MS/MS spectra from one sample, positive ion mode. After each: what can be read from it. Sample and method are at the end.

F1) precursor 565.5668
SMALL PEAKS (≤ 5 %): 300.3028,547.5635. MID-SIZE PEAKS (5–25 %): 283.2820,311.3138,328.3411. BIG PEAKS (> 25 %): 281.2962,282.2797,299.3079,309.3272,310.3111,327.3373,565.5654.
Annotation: Fragments: 327.3373 C20H43N2O+, 310.3111 C20H40NO+, 282.2797 C18H36NO+, 281.2962 C18H37N2+. Likely N-[2-(hexadecanoylamino)ethyl]octadecanamide, CCCCCCCCCCCCCCCCCC(=O)NCCNC(=O)CCCCCCCCCCCCCCC or a close isomer (C36H72N2O2, [M+H]+). Class: Fatty Acyls. (p = 0.73). Eluted at 8.4 min.
Candidates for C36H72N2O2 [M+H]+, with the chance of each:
N-[2-(hexadecanoylamino)ethyl]octadecanamide, CCCCCCCCCCCCCCCCCC(=O)NCCNC(=O)CCCCCCCCCCCCCCC 0.73
not listed 0.27

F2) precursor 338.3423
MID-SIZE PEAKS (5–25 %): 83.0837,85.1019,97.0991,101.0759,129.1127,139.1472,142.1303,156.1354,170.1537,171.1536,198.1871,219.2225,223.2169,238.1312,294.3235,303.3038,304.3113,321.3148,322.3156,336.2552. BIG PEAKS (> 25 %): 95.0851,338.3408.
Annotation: Losses from the precursor: NH3 to 321.3148, H2O + NH3 to 303.3038. Main product ions: 321.3148 C22H41O+, 95.0851 C7H11+. Likely the lipid FA 22:1 amide (C22H43NO, [M+H]+). Eluted at 8.2 min.

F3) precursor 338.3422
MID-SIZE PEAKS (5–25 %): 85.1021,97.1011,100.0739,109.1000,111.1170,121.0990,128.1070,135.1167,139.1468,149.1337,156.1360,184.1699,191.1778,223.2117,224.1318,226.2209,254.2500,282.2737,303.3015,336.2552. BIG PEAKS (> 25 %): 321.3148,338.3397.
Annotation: Losses from the precursor: NH3 to 321.3148. Composition C22H44NO+; not identified further. A better scan would help confirm this. Eluted at 8.3 min.

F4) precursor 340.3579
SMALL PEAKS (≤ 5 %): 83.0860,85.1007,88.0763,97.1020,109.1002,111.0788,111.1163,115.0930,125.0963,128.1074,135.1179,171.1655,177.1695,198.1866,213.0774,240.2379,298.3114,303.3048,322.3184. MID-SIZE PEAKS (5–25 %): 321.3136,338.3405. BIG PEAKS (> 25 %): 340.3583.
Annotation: Losses from the precursor: C3H6 to 298.3114. Main product ions: 97.1020 C7H13+, 85.1007 C6H13+. Composition C22H46NO+; not identified further. Eluted at 8.1 min.

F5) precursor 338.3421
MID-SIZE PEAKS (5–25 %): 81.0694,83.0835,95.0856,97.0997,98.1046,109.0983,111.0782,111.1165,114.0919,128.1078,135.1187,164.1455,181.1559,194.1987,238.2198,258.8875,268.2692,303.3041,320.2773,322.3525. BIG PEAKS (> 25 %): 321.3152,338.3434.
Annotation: Losses from the precursor: NH3 to 321.3152, H2O + NH3 to 303.3041. Main product ions: 321.3152 C22H41O+, 303.3041 C22H39+, 128.1078 C7H14NO+, 111.1165 C8H15+, 95.0856 C7H11+, 81.0694 C6H9+. A weak lead: FA 22:1 amide, C22H43NO, [M+H]+. Eluted at 8.2 min.

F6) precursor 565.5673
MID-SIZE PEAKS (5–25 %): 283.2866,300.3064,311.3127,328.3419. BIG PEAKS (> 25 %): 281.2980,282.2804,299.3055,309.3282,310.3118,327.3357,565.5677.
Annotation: Fragments: 327.3357 C20H43N2O+, 310.3118 C20H40NO+, 309.3282 C20H41N2+, 299.3055 C18H39N2O+, 282.2804 C18H36NO+. Likely N-[2-(hexadecanoylamino)ethyl]octadecanamide, CCCCCCCCCCCCCCCCCC(=O)NCCNC(=O)CCCCCCCCCCCCCCC or a close isomer (C36H72N2O2, [M+H]+). (p = 0.72). Eluted at 8.4 min.
Candidates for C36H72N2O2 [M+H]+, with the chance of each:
N-[2-(hexadecanoylamino)ethyl]octadecanamide, CCCCCCCCCCCCCCCCCC(=O)NCCNC(=O)CCCCCCCCCCCCCCC 0.72
not listed 0.28

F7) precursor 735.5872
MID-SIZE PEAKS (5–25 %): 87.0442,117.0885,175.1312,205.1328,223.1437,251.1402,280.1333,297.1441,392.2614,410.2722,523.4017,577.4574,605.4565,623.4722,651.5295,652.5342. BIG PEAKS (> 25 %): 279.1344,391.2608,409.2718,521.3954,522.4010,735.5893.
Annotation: Assigned ions: 521.3954 C30H53N2O5+, 279.1344 C14H19N2O4+. Likely formula C43H78N2O7 ([M+H]+, ion C43H79N2O7+). (p = 0.78). Eluted at 8.5 min.

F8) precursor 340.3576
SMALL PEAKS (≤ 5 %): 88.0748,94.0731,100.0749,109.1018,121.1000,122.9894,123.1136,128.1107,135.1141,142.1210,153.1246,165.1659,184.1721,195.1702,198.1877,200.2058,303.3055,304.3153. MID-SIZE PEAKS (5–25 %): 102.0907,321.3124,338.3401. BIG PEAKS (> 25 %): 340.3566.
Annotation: Main product ions: 121.1000 C9H13+, 109.1018 C8H13+, 102.0907 C5H12NO+, 100.0749 C5H10NO+. Tentative composition C22H46NO+. Eluted at 8.1 min.

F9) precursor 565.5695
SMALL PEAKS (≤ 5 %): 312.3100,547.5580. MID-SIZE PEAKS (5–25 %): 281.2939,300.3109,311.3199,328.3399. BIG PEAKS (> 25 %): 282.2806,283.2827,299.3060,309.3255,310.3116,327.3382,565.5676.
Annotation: Peaks explained: 327.3382 C20H43N2O+, 310.3116 C20H40NO+, 299.3060 C18H39N2O+, 282.2806 C18H36NO+. Likely N-[2-(hexadecanoylamino)ethyl]octadecanamide, CCCCCCCCCCCCCCCCCC(=O)NCCNC(=O)CCCCCCCCCCCCCCC or a close isomer (C36H72N2O2, [M+H]+). (p = 0.72). Eluted at 8.4 min.
Candidates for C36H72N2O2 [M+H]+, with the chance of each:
N-[2-(hexadecanoylamino)ethyl]octadecanamide, CCCCCCCCCCCCCCCCCC(=O)NCCNC(=O)CCCCCCCCCCCCCCC 0.72
not listed 0.28

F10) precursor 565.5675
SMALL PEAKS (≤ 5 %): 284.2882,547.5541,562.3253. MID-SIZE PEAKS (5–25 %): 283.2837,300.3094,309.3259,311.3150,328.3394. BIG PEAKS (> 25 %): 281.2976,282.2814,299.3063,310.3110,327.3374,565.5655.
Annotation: Composition C36H73N2O2+; not identified further. Class: Fatty Acyls. A better scan would help confirm this. (p = 0.98). Eluted at 8.4 min.

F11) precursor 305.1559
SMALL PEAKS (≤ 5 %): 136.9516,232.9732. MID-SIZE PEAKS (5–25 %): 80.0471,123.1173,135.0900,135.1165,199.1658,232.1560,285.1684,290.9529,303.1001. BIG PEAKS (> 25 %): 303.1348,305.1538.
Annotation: No confident formula. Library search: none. Eluted at 8.2 min.

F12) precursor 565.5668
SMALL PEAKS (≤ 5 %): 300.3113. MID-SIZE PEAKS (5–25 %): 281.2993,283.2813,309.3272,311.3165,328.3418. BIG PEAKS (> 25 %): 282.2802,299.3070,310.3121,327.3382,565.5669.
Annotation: Peaks explained: 327.3382 C20H43N2O+, 310.3121 C20H40NO+, 309.3272 C20H41N2+, 299.3070 C18H39N2O+, 282.2802 C18H36NO+. Likely N-[2-(hexadecanoylamino)ethyl]octadecanamide, CCCCCCCCCCCCCCCCCC(=O)NCCNC(=O)CCCCCCCCCCCCCCC or a close isomer (C36H72N2O2, [M+H]+). Class: Fatty Acyls. (p = 0.73). Eluted at 8.2 min.
Candidates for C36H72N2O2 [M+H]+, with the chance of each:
N-[2-(hexadecanoylamino)ethyl]octadecanamide, CCCCCCCCCCCCCCCCCC(=O)NCCNC(=O)CCCCCCCCCCCCCCC 0.73
not listed 0.27

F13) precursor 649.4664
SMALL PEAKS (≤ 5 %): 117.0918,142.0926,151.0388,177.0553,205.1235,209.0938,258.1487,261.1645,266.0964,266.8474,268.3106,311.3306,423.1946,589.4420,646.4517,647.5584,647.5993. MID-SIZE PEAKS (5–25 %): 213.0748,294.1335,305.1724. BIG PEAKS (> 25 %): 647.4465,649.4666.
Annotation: No confident formula. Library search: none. Eluted at 8.2 min.

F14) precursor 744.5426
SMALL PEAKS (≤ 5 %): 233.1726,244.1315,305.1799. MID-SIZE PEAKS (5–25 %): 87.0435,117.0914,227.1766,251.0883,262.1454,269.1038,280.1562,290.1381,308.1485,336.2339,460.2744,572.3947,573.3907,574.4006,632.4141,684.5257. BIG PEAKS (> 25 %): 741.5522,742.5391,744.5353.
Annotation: No confident formula. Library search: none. Eluted at 8.2 min.

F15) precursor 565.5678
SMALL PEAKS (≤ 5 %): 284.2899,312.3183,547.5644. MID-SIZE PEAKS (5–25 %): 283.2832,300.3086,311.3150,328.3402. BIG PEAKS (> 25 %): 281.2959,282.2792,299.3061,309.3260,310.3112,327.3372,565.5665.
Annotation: Fragments: 327.3372 C20H43N2O+, 310.3112 C20H40NO+, 299.3061 C18H39N2O+, 282.2792 C18H36NO+. Likely N-[2-(hexadecanoylamino)ethyl]octadecanamide, CCCCCCCCCCCCCCCCCC(=O)NCCNC(=O)CCCCCCCCCCCCCCC or a close isomer (C36H72N2O2, [M+H]+). Class: Fatty Acyls. (p = 0.73). Eluted at 8.2 min.
Candidates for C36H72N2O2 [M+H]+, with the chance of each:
N-[2-(hexadecanoylamino)ethyl]octadecanamide, CCCCCCCCCCCCCCCCCC(=O)NCCNC(=O)CCCCCCCCCCCCCCC 0.73
not listed 0.27

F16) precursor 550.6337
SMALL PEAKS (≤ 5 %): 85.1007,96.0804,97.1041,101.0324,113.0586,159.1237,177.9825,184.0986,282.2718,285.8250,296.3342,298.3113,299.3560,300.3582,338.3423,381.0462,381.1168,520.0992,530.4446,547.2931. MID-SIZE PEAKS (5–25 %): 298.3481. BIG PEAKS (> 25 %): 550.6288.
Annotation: No confident formula. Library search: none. Eluted at 8.3 min.

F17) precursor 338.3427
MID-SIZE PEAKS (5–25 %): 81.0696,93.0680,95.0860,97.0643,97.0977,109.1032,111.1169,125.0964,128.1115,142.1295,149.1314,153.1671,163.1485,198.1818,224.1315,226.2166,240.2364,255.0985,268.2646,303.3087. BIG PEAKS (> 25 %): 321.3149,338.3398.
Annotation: Losses from the precursor: NH3 to 321.3149. Peaks explained: 321.3149 C22H41O+, 111.1169 C8H15+. A weak lead: FA 22:1 amide, C22H43NO, [M+H]+. (p = 0.58). Eluted at 8.5 min.

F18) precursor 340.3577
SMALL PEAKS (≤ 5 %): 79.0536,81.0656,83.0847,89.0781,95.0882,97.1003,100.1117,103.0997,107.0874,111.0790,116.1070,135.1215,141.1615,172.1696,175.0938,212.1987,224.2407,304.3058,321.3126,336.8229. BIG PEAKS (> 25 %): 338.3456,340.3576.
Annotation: Tentative composition C22H46NO+. A better scan would help confirm this. Eluted at 8.1 min.

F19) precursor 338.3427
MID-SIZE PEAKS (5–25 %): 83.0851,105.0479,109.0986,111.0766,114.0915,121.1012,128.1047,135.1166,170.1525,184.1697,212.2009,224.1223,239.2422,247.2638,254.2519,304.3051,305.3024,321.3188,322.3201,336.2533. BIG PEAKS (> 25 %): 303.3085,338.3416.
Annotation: Main product ions: 212.2009 C13H26NO+, 184.1697 C11H22NO+, 135.1166 C10H15+, 121.1012 C9H13+, 114.0915 C6H12NO+, 83.0851 C6H11+. Composition C22H44NO+; not identified further. Eluted at 8.3 min.

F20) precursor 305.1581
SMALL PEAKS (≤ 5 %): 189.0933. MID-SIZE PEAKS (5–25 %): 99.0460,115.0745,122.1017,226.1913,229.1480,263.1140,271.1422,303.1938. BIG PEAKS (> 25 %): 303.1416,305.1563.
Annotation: Tentative formulas, best first: C14H25O7+ (score 0.14, explains 40%). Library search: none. Eluted at 8.4 min.

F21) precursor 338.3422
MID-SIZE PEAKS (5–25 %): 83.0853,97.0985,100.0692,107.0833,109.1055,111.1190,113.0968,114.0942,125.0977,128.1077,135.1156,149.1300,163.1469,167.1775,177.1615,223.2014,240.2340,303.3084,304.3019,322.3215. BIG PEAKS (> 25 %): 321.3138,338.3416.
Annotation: Assigned ions: 321.3138 C22H41O+, 128.1077 C7H14NO+, 83.0853 C6H11+. Likely the lipid FA 22:1 amide (C22H43NO, [M+H]+). Eluted at 8.3 min.

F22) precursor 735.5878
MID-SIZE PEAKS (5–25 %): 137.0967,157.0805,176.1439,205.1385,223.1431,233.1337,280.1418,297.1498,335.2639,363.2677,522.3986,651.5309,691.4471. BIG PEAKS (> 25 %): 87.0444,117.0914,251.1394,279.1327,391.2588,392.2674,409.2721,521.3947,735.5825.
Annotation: Peaks explained: 521.3947 C30H53N2O5+, 391.2588 C22H35N2O4+. Likely formula C43H78N2O7 ([M+H]+, ion C43H79N2O7+). (p = 0.75). Eluted at 8.5 min.

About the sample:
Acquired on: maXis
Method: RP C18 LC-MS/MS positive, maXis qTOF
Run type: blank
Study: AMG 500 antibiotics 09222016
Repository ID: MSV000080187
